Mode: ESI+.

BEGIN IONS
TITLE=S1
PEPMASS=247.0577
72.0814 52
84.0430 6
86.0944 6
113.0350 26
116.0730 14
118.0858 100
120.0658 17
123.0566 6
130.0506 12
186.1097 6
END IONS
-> Ion formula probably C6H16O8P+. This spectrum alone may not be enough to confirm it. Some main peaks are unassigned, so the spectrum may be mixed. RT = 0.3 min

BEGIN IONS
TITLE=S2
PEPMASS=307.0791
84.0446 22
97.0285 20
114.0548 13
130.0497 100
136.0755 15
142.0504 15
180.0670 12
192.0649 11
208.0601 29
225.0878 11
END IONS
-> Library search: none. Formula: undetermined. Fragments with one fitting formula: 142.0504 C6H8NO3+, 136.0755 C8H10NO+, 130.0497 C5H8NO3+, 114.0548 C5H8NO2+, 97.0285 C5H5O2+, 84.0446 C4H6NO+. Possible markers: 136.0755 (tyrosine immonium), 84.0446 (glutamate or glutamine fragment). RT = 0.3 min

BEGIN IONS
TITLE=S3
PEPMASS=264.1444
84.0439 12 C4H6NO+
86.0963 22 C5H12N+
128.1079 12 C7H14NO+
131.0560 13
132.0993 14
182.1185 22 C10H16NO2+ (loss of CH6O4)
200.1273 100 C10H18NO3+ (loss of CH2O2 + H2O)
201.1317 11
228.1207 22
246.1308 11
END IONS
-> Ion formula probably C11H22NO6+. This spectrum alone may not be enough to confirm it. RT = 0.4 min.
Possible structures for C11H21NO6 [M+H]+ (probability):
  CC(C)CC(NCC(=O)C(O)C(O)CO)C(=O)O, p=12%
  CC(C)CC(NCC1(O)OCC(O)C1O)C(=O)O (in silico), p=10%
  other, p=78%

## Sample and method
Source given for the study: food metagenome
Acquired on: maXis
Preparation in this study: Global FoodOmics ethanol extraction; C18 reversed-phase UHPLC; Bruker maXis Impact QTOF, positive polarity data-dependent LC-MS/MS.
Setting: food
Method: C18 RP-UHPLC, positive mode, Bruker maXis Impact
Extract: ethanol
Food type: Cucumber_raw
Material: cucumber
Title: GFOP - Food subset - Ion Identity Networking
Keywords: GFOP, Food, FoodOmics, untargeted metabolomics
